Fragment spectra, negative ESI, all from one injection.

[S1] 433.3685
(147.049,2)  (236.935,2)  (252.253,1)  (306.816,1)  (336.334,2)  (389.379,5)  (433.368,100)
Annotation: Tentative composition C28H49O3-. RT = 14.5 min Collision energy 21.5.

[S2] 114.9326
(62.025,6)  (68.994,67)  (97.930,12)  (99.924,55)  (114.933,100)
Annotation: Reads as inorganic or metal-containing ion. A better scan would help confirm this. Confidence 0.78. The spectrum may be mixed. RT = 14.5 min Collision energy 21.5.

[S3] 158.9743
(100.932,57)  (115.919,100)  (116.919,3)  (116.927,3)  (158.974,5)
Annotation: Reads as inorganic or metal-containing ion. Confidence 0.80. RT = 14.7 min Collision energy 21.5.

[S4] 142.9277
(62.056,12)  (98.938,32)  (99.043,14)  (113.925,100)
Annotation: Reads as inorganic or metal-containing ion. Confidence 0.80. RT = 14.7 min Collision energy 21.5.

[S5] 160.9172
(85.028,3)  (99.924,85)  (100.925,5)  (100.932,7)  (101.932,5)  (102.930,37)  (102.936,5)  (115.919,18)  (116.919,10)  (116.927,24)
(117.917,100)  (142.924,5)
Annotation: Reads as inorganic or metal-containing ion. Confidence 0.80. The spectrum may be mixed. RT = 14.7 min Collision energy 21.5.

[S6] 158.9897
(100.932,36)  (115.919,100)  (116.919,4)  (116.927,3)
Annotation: Reads as inorganic or metal-containing ion. Confidence 0.80. The spectrum may be mixed. RT = 14.6 min Collision energy 21.5.

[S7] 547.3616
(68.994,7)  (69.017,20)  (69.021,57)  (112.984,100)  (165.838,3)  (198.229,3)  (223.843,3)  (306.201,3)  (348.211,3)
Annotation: Ion formula C30H50F3O5-; adduct and structure open. Another ion of the same compound would help confirm this. RT = 14.6 min Collision energy 21.5.

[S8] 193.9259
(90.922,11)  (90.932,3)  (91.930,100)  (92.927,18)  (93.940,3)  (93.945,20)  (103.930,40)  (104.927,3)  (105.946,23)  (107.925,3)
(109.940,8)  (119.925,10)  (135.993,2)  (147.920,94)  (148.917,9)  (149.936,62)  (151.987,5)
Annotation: Reads as inorganic or metal-containing ion. Confidence 0.80. RT = 14.5 min Collision energy 21.5.

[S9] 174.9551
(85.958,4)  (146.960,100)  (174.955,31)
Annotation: Reads as inorganic or metal-containing ion. A better scan would help confirm this. Confidence 0.78. RT = 14.6 min Collision energy 21.5.

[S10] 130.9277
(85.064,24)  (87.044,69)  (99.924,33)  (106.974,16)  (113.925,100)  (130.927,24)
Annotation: Reads as inorganic or metal-containing ion. Confidence 0.80. The spectrum may be mixed. RT = 14.6 min Collision energy 21.5.

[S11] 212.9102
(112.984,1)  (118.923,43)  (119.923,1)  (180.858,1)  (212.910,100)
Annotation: Reads as inorganic or metal-containing ion. Confidence 0.80. RT = 14.6 min Collision energy 21.5.

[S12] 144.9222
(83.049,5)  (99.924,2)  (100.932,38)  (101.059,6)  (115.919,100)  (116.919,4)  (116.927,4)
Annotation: Reads as inorganic or metal-containing ion. Confidence 0.80. RT = 14.6 min Collision energy 21.5.

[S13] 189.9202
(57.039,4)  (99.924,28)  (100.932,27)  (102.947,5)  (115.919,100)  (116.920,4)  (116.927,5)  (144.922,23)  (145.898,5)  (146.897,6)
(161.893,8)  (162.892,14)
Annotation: Reads as inorganic or metal-containing ion. Confidence 0.80. RT = 14.5 min Collision energy 21.5.

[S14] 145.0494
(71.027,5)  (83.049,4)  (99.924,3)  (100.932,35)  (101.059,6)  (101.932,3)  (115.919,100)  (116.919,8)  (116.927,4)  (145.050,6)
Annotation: Reads as inorganic or metal-containing ion. Confidence 0.80. The spectrum may be mixed. RT = 14.7 min Collision energy 21.5.

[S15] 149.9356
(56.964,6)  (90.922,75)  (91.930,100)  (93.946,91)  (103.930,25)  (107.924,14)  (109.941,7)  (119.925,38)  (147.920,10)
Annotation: Reads as inorganic or metal-containing ion. Confidence 0.80. RT = 14.6 min Collision energy 21.5.

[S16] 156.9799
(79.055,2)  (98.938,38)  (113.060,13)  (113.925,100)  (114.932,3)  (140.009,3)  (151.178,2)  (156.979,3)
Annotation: Reads as inorganic or metal-containing ion. Confidence 0.80. RT = 14.6 min Collision energy 21.5.

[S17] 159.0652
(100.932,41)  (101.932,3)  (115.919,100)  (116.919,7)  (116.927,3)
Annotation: Reads as inorganic or metal-containing ion. Confidence 0.80. The spectrum may be mixed. RT = 14.6 min Collision energy 21.5.

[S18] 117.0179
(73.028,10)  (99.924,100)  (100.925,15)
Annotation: Reads as inorganic or metal-containing ion. Confidence 0.80. The spectrum may be mixed. RT = 14.7 min Collision energy 21.5.

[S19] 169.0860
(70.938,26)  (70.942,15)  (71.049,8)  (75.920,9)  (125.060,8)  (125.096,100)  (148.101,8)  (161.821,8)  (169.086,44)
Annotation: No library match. Formula: undetermined. Precursor loses CO2 to 125.096. RT = 14.6 min Collision energy 21.5.

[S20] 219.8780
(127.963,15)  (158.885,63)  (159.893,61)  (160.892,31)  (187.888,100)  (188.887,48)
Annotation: Reads as inorganic or metal-containing ion. Confidence 0.80. RT = 14.5 min Collision energy 21.5.

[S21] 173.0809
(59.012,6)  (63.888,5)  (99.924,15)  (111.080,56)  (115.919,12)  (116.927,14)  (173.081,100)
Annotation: Reads as inorganic or metal-containing ion. A better scan would help confirm this. Confidence 0.78. RT = 14.6 min Collision energy 21.5.

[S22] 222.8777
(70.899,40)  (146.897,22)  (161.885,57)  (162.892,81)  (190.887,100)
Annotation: Reads as inorganic or metal-containing ion. Confidence 0.80. RT = 14.6 min Collision energy 21.5.

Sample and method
Species: Solanum lycopersicum
Instrument: Thermo Q Exactive Plus Orbitrap
Strain: Moneymaker
Material: roots
Extract: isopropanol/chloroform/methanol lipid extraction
Method: C30 reversed phase, negative mode
Treatment: control (no waterlogging)
Sample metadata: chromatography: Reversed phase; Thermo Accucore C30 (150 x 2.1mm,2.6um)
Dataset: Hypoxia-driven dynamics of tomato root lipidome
